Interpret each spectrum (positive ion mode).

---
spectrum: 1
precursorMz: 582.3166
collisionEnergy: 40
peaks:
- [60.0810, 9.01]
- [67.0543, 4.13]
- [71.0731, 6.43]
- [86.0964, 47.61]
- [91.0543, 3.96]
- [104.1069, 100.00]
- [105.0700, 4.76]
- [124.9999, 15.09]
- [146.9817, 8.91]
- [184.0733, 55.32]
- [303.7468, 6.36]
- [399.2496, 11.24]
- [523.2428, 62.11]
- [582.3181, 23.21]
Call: Likely the lipid PC 20:3 (C28H50NO8P, [M+Na]+). Confidence 0.73. Retention 8.5 min.
Assigned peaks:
- 60.0810: C3H10N+
- 67.0543: C5H7+
- 86.0964: C5H12N+
- 104.1069: C5H14NO+
- 105.0700: C8H9+
- 146.9817: C2H5NaO4P+
- 523.2428: C25H41NaO8P+ loss of C3H9N
- 582.3181: precursor

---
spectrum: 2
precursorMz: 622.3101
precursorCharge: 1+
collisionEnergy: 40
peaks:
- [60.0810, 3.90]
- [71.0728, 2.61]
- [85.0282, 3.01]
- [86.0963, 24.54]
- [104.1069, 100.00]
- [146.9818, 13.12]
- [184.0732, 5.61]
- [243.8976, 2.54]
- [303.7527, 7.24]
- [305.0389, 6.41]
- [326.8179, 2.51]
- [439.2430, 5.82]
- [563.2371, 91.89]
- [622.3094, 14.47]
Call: Tentatively the lipid PC 22:5;O (C30H50NO9P, [M+Na]+). Confidence 0.61. Retention 8.5 min.
Assigned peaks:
- 86.0963: C5H12N+
- 104.1069: C5H14NO+
- 146.9818: C2H5NaO4P+
- 439.2430: C18H41NaO8P+
- 563.2371: C27H41NaO9P+ loss of C3H9N
- 622.3094: precursor

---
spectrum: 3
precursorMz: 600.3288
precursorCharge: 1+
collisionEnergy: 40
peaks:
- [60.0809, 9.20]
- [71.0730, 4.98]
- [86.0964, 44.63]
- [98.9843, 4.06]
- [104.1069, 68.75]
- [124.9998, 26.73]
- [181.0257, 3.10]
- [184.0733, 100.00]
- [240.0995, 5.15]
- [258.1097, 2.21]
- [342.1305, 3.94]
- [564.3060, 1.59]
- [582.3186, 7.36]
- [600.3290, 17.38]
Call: Ion C30H51NO9P+, likely [M+H]+ of C30H50NO9P; structure open. Likely class: Glycerophospholipids. Confidence 0.73. Retention 8.6 min.
Assigned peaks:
- 60.0809: C3H10N+
- 86.0964: C5H12N+
- 98.9843: H4O4P+
- 104.1069: C5H14NO+
- 124.9998: C2H6O4P+
- 240.0995: C8H19NO5P+
- 582.3186: C30H49NO8P+ loss of H2O
- 600.3290: precursor

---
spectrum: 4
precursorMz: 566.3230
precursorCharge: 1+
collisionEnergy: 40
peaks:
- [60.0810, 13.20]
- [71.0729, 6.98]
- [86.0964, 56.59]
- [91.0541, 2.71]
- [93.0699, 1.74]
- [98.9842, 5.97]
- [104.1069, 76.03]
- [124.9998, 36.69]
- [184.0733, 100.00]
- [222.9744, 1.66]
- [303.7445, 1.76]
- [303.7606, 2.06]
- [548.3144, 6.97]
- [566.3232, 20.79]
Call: Ion formula probably C30H49NO7P+. Confidence 0.51. Retention 8.6 min.
Assigned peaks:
- 60.0810: C3H10N+
- 86.0964: C5H12N+
- 98.9842: H4O4P+
- 104.1069: C5H14NO+
- 124.9998: C2H6O4P+
- 548.3144: C30H47NO6P+ loss of H2O
- 566.3232: precursor

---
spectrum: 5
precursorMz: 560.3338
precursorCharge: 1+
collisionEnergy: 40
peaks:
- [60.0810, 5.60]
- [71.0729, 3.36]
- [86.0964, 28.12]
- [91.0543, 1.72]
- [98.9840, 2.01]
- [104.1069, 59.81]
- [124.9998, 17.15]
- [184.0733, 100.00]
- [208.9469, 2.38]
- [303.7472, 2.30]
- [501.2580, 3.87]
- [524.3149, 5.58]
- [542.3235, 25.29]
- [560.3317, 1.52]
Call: Ion C28H51NO8P+, likely [M+H]+ of C28H50NO8P; structure open. Confidence 0.99. Retention 8.6 min.
Assigned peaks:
- 60.0810: C3H10N+
- 86.0964: C5H12N+
- 104.1069: C5H14NO+
- 124.9998: C2H6O4P+
- 524.3149: C28H47NO6P+ loss of 2 H2O
- 542.3235: C28H49NO7P+ loss of H2O
- 560.3317: precursor

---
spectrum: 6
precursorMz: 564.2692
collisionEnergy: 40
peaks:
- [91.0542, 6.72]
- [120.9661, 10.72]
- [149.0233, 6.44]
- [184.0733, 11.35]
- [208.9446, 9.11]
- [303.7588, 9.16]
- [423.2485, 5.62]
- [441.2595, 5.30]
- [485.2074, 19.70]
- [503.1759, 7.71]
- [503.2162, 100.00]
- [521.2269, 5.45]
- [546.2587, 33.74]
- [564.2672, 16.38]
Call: Ion formula probably C27H44NNaO8P+. Confidence 0.57. Retention 8.6 min.
Assigned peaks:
- 91.0542: C7H7+
- 149.0233: C8H5O3+
- 503.2162: C25H37NaO7P+ loss of C2H7NO
- 521.2269: C25H39NaO8P+ loss of C2H5N
- 546.2587: C27H42NNaO7P+ loss of H2O
- 564.2672: precursor

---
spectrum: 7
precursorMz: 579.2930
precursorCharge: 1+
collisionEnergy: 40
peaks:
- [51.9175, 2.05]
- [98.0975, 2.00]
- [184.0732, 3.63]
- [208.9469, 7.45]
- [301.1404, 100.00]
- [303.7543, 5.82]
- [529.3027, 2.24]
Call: Ion formula probably C32H44NaO8+. Confidence 0.73. Retention 8.6 min.
Assigned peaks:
- 301.1404: C16H22NaO4+

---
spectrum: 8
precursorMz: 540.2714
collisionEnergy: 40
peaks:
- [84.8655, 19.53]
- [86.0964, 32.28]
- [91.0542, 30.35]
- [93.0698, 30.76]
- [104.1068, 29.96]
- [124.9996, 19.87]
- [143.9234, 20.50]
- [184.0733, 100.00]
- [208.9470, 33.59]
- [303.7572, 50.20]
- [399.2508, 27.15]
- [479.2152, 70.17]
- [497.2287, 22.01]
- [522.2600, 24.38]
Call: Losses from the precursor: H2O to 522.2600. Low-mass fragments fit 104.1068 C5H14NO+, 93.0698 C7H9+, 91.0542 C7H7+, 86.0964 C5H12N+. Often a marker: 104.1068 (choline), 91.0542 (benzyl or tropylium); isomers are possible. Formula: undetermined. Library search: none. Retention 8.6 min.

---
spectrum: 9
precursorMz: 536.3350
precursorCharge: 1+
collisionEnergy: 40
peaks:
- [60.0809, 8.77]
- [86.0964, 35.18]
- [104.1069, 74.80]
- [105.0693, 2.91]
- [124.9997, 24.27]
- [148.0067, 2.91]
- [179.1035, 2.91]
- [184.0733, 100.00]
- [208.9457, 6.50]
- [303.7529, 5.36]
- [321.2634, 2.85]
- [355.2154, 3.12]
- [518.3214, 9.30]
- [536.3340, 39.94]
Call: Tentatively the lipid LPC 18:2;O (C26H50NO8P, [M+H]+). Confidence 0.93. Retention 8.6 min.
Assigned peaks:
- 60.0809: C3H10N+
- 86.0964: C5H12N+
- 104.1069: C5H14NO+
- 124.9997: C2H6O4P+
- 536.3340: precursor

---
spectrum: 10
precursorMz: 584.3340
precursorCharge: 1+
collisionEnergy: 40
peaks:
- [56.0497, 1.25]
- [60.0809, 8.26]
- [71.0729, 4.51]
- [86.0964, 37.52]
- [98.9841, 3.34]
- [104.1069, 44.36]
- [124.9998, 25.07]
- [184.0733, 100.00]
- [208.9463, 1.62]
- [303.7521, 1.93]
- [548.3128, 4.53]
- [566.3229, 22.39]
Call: Tentatively the lipid LPC 22:6;O (C30H50NO8P, [M+H]+). Confidence 0.59. Retention 8.6 min.
Assigned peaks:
- 60.0809: C3H10N+
- 86.0964: C5H12N+
- 104.1069: C5H14NO+
- 124.9998: C2H6O4P+
- 548.3128: C30H47NO6P+ loss of 2 H2O
- 566.3229: C30H49NO7P+ loss of H2O

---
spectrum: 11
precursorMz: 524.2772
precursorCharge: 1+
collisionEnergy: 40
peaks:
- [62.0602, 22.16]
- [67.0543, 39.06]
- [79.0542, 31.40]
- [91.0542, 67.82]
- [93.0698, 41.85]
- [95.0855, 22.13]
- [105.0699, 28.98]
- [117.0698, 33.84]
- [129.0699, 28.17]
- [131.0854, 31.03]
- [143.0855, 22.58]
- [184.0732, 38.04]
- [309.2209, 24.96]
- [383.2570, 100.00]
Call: Losses from the precursor: C2H8NO4P to 383.2570. Formula candidates: C27H43NO7P+ (100% of fragment height); C32H39NNaO4+ (100% of fragment height). If right, neutral C27H42NO7P, [M+H]+. Under C27H43NO7P+: assigned ions: 309.2209 C22H29O+, 143.0855 C11H11+, 131.0854 C10H11+, 129.0699 C10H9+, 117.0698 C9H9+, 105.0699 C8H9+, 95.0855 C7H11+, 93.0698 C7H9+, 91.0542 C7H7+, 79.0542 C6H7+, 67.0543 C5H7+, 62.0602 C2H8NO+. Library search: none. Retention 8.6 min.

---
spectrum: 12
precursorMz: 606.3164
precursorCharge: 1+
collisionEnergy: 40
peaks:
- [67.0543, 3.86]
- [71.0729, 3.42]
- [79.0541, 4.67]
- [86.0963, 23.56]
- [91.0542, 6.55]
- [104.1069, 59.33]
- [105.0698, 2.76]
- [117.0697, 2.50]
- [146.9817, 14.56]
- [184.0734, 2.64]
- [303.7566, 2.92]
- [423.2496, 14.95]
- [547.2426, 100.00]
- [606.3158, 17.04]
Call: Tentatively the lipid LPC 22:6;O (C30H50NO8P, [M+Na]+). Confidence 0.56. Retention 8.6 min.
Assigned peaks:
- 79.0541: C6H7+
- 86.0963: C5H12N+
- 91.0542: C7H7+
- 104.1069: C5H14NO+
- 146.9817: C2H5NaO4P+
- 547.2426: C27H41NaO8P+ loss of C3H9N
- 606.3158: precursor

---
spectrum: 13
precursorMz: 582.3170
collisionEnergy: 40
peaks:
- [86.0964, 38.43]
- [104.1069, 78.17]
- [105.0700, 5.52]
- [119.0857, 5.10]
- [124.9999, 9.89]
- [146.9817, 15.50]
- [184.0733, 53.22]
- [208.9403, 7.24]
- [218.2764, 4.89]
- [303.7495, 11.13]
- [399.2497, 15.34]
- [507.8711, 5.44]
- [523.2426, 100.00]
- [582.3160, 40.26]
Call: Likely the lipid PC 20:3 (C28H50NO8P, [M+Na]+). Confidence 0.73. Retention 8.6 min.
Assigned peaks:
- 86.0964: C5H12N+
- 104.1069: C5H14NO+
- 105.0700: C8H9+
- 119.0857: C9H11+
- 146.9817: C2H5NaO4P+
- 523.2426: C25H41NaO8P+ loss of C3H9N
- 582.3160: precursor

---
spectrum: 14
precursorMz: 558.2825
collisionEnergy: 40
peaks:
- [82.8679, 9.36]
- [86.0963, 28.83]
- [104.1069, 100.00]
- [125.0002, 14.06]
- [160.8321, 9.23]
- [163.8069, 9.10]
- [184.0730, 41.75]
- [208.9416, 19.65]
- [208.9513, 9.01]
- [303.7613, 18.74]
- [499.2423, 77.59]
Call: Low-mass fragments fit 104.1069 C5H14NO+, 86.0963 C5H12N+. Often a marker: 104.1069 (choline); isomers are possible. Formula: undetermined. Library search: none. Retention 8.6 min.

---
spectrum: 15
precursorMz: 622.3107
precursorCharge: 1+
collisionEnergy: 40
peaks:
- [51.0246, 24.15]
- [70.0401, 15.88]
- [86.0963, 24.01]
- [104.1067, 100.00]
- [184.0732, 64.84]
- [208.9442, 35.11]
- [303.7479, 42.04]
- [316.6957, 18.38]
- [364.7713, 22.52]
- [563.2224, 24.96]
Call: Tentatively the lipid PC 22:5;O (C30H50NO9P, [M+Na]+). Another ion of the same compound would help confirm this. Confidence 0.69. Retention 8.6 min.
Assigned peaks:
- 86.0963: C5H12N+
- 104.1067: C5H14NO+

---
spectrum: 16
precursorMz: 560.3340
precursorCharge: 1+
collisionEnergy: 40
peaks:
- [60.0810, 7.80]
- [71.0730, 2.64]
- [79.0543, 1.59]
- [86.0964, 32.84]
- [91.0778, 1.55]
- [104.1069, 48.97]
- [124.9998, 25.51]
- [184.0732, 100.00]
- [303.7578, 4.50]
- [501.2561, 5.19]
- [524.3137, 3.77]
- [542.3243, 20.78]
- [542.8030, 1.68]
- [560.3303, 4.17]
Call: Ion C28H51NO8P+, likely [M+H]+ of C28H50NO8P; structure open. Likely class: Glycerophospholipids. Confidence 0.98. Retention 8.6 min.
Assigned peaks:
- 60.0810: C3H10N+
- 86.0964: C5H12N+
- 104.1069: C5H14NO+
- 124.9998: C2H6O4P+
- 542.3243: C28H49NO7P+ loss of H2O
- 560.3303: precursor

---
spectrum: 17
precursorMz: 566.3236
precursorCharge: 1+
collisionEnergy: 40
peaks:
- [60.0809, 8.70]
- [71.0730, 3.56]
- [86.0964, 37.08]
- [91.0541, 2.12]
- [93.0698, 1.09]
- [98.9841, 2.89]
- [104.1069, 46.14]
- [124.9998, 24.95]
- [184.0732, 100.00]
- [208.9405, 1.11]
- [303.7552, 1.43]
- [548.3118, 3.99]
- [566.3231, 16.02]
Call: Ion formula probably C30H49NO7P+. Confidence 0.51. Retention 8.6 min.
Assigned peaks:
- 60.0809: C3H10N+
- 86.0964: C5H12N+
- 104.1069: C5H14NO+
- 124.9998: C2H6O4P+
- 566.3231: precursor

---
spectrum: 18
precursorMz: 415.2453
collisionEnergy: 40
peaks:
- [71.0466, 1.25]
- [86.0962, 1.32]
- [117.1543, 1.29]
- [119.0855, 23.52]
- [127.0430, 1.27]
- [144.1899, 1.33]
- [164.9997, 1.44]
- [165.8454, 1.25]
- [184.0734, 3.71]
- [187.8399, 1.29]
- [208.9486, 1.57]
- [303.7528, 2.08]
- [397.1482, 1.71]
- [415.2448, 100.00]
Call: Low-mass fragments fit 119.0855 C9H11+, 86.0962 C5H12N+. Formula: undetermined. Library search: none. Retention 8.6 min.

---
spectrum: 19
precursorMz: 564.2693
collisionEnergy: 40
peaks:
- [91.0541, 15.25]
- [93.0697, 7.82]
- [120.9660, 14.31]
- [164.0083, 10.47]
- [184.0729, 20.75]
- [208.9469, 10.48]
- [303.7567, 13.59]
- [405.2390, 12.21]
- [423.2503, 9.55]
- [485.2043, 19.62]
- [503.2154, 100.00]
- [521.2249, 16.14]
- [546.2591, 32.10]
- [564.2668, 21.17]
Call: Ion formula probably C27H44NNaO8P+. Confidence 0.57. Retention 8.6 min.
Assigned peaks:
- 91.0541: C7H7+
- 93.0697: C7H9+
- 164.0083: C2H8NNaO4P+
- 423.2503: C25H36NaO4+
- 503.2154: C25H37NaO7P+ loss of C2H7NO
- 546.2591: C27H42NNaO7P+ loss of H2O
- 564.2668: precursor

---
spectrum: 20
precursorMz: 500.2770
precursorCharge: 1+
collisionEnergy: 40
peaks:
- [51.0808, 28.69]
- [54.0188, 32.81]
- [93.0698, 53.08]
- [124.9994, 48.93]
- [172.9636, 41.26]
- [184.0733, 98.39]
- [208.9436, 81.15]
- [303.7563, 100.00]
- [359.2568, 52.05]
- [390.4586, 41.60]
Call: Ion formula probably C25H43NO7P+. Confidence 0.56. Retention 8.7 min.
Assigned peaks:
- 93.0698: C7H9+
- 124.9994: C2H6O4P+
- 359.2568: C23H35O3+

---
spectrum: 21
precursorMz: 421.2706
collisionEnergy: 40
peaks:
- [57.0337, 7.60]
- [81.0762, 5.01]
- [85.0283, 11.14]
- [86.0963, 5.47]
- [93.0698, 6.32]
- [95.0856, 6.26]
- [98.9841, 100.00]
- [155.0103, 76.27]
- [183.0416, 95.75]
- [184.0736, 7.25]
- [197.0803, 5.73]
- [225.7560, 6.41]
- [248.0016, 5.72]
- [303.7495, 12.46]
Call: Ion formula probably C21H42O6P+. Confidence 0.58. Retention 8.7 min.
Assigned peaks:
- 57.0337: C3H5O+
- 85.0283: C4H5O2+
- 93.0698: C7H9+
- 95.0856: C7H11+
- 98.9841: H4O4P+
- 155.0103: C3H8O5P+
- 183.0416: C5H12O5P+

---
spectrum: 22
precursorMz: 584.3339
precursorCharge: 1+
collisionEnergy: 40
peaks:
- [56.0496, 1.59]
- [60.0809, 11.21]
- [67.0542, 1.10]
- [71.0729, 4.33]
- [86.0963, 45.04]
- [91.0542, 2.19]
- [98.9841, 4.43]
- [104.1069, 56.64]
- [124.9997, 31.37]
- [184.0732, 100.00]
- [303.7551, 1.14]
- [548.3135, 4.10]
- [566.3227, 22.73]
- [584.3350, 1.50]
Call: Tentatively the lipid LPC 22:6;O (C30H50NO8P, [M+H]+). Confidence 0.59. Retention 8.7 min.
Assigned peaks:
- 60.0809: C3H10N+
- 86.0963: C5H12N+
- 98.9841: H4O4P+
- 104.1069: C5H14NO+
- 124.9997: C2H6O4P+
- 548.3135: C30H47NO6P+ loss of 2 H2O
- 566.3227: C30H49NO7P+ loss of H2O
- 584.3350: precursor

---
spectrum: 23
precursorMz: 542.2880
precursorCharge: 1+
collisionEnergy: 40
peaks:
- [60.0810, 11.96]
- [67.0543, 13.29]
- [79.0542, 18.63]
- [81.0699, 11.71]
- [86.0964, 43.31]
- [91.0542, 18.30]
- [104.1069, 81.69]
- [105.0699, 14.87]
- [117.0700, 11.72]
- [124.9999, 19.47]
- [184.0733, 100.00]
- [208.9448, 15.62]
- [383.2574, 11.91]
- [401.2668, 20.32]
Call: Low-mass fragments fit 117.0700 C9H9+, 105.0699 C8H9+, 104.1069 C5H14NO+, 91.0542 C7H7+, 86.0964 C5H12N+, 81.0699 C6H9+, 79.0542 C6H7+, 67.0543 C5H7+, 60.0810 C3H10N+. Often a marker: 104.1069 (choline), 91.0542 (benzyl or tropylium); isomers are possible. Formula candidates: C27H45NO8P+ (92% of fragment height). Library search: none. Retention 8.7 min.

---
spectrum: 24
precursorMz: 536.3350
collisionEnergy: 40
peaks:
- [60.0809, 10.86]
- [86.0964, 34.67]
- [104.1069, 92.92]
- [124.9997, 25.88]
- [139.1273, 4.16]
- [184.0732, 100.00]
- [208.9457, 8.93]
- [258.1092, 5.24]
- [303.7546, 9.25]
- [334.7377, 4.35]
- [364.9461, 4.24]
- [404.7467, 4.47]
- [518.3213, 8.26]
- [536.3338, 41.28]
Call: Tentatively the lipid LPC 18:2;O (C26H50NO8P, [M+H]+). Confidence 0.94. Retention 8.7 min.
Assigned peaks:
- 60.0809: C3H10N+
- 86.0964: C5H12N+
- 104.1069: C5H14NO+
- 124.9997: C2H6O4P+
- 258.1092: C8H21NO6P+
- 536.3338: precursor

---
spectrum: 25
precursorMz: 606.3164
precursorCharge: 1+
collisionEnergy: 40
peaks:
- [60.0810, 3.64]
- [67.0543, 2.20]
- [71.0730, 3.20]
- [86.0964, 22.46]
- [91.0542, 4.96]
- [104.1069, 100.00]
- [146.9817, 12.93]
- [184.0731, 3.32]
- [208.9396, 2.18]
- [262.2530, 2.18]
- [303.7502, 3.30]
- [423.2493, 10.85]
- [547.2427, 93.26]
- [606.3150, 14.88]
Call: Tentatively the lipid LPC 22:6;O (C30H50NO8P, [M+Na]+). Confidence 0.57. Retention 8.7 min.
Assigned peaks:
- 86.0964: C5H12N+
- 91.0542: C7H7+
- 104.1069: C5H14NO+
- 146.9817: C2H5NaO4P+
- 547.2427: C27H41NaO8P+ loss of C3H9N
- 606.3150: precursor

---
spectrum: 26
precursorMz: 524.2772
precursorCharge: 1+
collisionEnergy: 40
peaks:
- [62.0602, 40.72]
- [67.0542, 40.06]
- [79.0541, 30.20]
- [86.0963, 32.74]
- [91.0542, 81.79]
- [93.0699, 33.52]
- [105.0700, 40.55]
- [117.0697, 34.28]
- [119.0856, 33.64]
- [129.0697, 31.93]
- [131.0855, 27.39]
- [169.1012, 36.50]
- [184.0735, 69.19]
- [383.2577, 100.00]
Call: Losses from the precursor: C2H8NO4P to 383.2577. Formula candidates: C27H43NO7P+ (96% of fragment height); C34H38NO4+ (96% of fragment height). If right, neutral C27H42NO7P, [M+H]+. Under C27H43NO7P+: fragments: 383.2577 C25H35O3+, 169.1012 C13H13+, 131.0855 C10H11+, 129.0697 C10H9+, 119.0856 C9H11+, 117.0697 C9H9+, 105.0700 C8H9+, 93.0699 C7H9+, 91.0542 C7H7+, 86.0963 C5H12N+, 79.0541 C6H7+, 67.0542 C5H7+, 62.0602 C2H8NO+. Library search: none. Retention 8.7 min.

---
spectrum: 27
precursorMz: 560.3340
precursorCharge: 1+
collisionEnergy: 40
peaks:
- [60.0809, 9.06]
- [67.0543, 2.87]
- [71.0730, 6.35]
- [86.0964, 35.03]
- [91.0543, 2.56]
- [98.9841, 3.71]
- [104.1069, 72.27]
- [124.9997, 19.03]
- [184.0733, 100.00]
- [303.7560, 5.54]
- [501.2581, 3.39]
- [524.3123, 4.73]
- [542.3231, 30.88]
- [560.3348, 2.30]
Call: Ion C28H51NO8P+, likely [M+H]+ of C28H50NO8P; structure open. Confidence 0.99. Retention 8.7 min.
Assigned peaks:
- 60.0809: C3H10N+
- 86.0964: C5H12N+
- 104.1069: C5H14NO+
- 124.9997: C2H6O4P+
- 524.3123: C28H47NO6P+ loss of 2 H2O
- 542.3231: C28H49NO7P+ loss of H2O
- 560.3348: precursor

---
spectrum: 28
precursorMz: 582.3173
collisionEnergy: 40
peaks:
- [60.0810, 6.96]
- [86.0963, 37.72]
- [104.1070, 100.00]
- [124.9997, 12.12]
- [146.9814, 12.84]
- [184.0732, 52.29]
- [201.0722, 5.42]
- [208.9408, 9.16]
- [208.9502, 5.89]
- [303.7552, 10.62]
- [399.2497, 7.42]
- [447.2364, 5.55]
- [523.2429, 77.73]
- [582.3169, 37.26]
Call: Likely the lipid PC 20:3 (C28H50NO8P, [M+Na]+). Confidence 0.73. Retention 8.7 min.
Assigned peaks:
- 60.0810: C3H10N+
- 86.0963: C5H12N+
- 104.1070: C5H14NO+
- 146.9814: C2H5NaO4P+
- 523.2429: C25H41NaO8P+ loss of C3H9N
- 582.3169: precursor

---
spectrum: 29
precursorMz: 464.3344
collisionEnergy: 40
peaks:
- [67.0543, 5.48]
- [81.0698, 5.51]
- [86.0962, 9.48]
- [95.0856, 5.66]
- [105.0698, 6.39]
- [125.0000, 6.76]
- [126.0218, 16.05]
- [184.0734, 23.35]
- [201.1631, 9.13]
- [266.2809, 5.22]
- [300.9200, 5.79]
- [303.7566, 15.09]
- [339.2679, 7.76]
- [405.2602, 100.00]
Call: Likely the lipid CAR 18:1;O (C25H47NO5, [M+Na]+). Another ion of the same compound would help confirm this. Confidence 0.88. Retention 8.7 min.
Assigned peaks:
- 67.0543: C5H7+
- 81.0698: C6H9+
- 86.0962: C5H12N+
- 95.0856: C7H11+
- 105.0698: C8H9+
- 201.1631: C15H21+
- 339.2679: C24H35O+
- 405.2602: C22H38NaO5+ loss of C3H9N

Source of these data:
Source: Homo sapiens
MS platform: Thermo Q Exactive HF-X Orbitrap
Method: reversed phase C18, positive mode
Material: monocytes (cultured cells)
Treatment: beta-glucan
Run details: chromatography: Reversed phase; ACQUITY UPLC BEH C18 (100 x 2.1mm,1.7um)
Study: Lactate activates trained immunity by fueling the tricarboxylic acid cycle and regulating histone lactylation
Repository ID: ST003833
